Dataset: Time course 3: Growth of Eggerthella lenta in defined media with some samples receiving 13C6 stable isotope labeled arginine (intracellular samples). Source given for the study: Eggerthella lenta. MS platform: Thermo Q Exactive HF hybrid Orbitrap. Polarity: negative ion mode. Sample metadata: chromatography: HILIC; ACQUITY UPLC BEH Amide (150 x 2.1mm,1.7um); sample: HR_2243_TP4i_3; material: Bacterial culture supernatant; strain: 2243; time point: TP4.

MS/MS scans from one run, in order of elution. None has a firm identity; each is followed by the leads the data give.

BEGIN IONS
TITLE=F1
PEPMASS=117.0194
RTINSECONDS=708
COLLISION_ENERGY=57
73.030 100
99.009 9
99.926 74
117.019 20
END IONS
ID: Likely Succinic acid, O=C(O)CCC(=O)O (C4H6O4, [M-H]-). Estimated probability 0.75.
Ranked candidates for C4H6O4 [M-H]-: Succinic acid, O=C(O)CCC(=O)O, p=75%; none of these, p=25%
Peaks: 73.030 C3H5O2- (loss of CO2); 99.009 C4H3O3- (loss of H2O); 117.019 precursor

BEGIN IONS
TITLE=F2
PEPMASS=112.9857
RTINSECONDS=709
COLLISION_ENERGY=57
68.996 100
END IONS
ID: [M-H]- of C2HF3O2; best candidate, uncertain: Trifluoroacetic acid, O=C(O)C(F)(F)F. Likely class: Carboxylic acids and derivatives. This scan alone may not settle the call. Estimated probability 0.61.
Ranked candidates for C2HF3O2 [M-H]-: Trifluoroacetic acid, O=C(O)C(F)(F)F, p=61%; 2,2-difluoro-2-hydroxyacetyl fluoride, O=C(F)C(O)(F)F, p=6%; 3,3,4-trifluorodioxetane, FC1OOC1(F)F, p=4%; none of these, p=29%
Peaks: 68.996 CF3- (loss of CO2)

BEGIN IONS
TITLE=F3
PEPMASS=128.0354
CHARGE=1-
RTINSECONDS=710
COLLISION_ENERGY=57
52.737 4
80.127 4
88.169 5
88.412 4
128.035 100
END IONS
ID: The ion is C5H6NO3-. This scan alone may not settle the call.

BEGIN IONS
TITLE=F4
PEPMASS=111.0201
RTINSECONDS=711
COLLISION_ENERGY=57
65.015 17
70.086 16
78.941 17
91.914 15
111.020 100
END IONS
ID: The ion is C4H3N2O2-.

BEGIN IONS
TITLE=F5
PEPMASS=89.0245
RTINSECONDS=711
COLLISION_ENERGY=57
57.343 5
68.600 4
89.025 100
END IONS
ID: The ion is C3H5O3-. This scan alone may not settle the call.

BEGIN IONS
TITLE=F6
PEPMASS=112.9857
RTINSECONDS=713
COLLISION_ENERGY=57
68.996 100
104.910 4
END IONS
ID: Likely Trifluoroacetic acid, O=C(O)C(F)(F)F (C2HF3O2, [M-H]-). Likely class: Carboxylic acids and derivatives. Estimated probability 0.72.
Ranked candidates for C2HF3O2 [M-H]-: Trifluoroacetic acid, O=C(O)C(F)(F)F, p=72%; none of these, p=28%
Peaks: 68.996 CF3- (loss of CO2)

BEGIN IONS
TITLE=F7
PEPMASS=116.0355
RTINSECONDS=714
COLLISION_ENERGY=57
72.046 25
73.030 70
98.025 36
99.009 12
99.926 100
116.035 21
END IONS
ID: The ion is C4H6NO3-. Estimated probability 1.00.
Peaks: 72.046 C3H6NO- (loss of CO2); 73.030 C3H5O2- (loss of HNCO); 98.025 C4H4NO2- (loss of H2O); 99.009 C4H3O3- (loss of NH3); 116.035 precursor

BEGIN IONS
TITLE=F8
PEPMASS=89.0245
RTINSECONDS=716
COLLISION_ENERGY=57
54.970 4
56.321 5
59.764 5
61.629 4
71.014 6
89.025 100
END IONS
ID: Ion formula probably C3H5O3-.

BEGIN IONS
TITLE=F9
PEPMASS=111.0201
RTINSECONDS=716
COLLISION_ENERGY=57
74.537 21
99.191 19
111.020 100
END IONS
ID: The ion is C4H3N2O2-. This scan alone may not settle the call.

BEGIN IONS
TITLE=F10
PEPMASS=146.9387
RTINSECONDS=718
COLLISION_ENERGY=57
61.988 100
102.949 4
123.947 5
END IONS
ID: Likely inorganic or metal-containing ion. This scan alone may not settle the call. Estimated probability 0.78. The spectrum may be mixed.

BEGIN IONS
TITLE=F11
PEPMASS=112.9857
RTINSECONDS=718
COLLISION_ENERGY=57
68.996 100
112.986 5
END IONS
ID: [M-H]- of C2HF3O2; best candidate, uncertain: Trifluoroacetic acid, O=C(O)C(F)(F)F. Likely class: Carboxylic acids and derivatives. Estimated probability 0.64.
Ranked candidates for C2HF3O2 [M-H]-: Trifluoroacetic acid, O=C(O)C(F)(F)F, p=64%; 2,2-difluoro-2-hydroxyacetyl fluoride, O=C(F)C(O)(F)F, p=6%; 3,3,4-trifluorodioxetane, FC1OOC1(F)F, p=4%; none of these, p=26%
Peaks: 68.996 CF3- (loss of CO2); 112.986 precursor

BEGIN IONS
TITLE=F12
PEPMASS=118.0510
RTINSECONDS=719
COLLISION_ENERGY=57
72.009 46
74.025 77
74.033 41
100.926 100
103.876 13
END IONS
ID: Losses from the precursor: C2H6O to 72.009. No formula scored well. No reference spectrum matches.

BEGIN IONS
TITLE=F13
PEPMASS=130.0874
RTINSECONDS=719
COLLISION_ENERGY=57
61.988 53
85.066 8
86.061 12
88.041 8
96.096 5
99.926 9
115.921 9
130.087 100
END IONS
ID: The ion is C6H12NO2-.

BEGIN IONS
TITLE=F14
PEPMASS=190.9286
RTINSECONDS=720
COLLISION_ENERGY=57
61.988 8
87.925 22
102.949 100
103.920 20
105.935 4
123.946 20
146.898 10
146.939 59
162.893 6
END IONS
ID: Likely inorganic or metal-containing ion. Estimated probability 0.80.

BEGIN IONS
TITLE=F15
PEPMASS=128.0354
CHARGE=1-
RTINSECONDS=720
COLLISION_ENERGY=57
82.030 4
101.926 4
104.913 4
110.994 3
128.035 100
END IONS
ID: The ion is C5H6NO3-.

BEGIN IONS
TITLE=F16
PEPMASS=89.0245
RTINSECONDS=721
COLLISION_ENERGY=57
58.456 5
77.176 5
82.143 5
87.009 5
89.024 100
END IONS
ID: The ion is C3H5O3-. This scan alone may not settle the call.
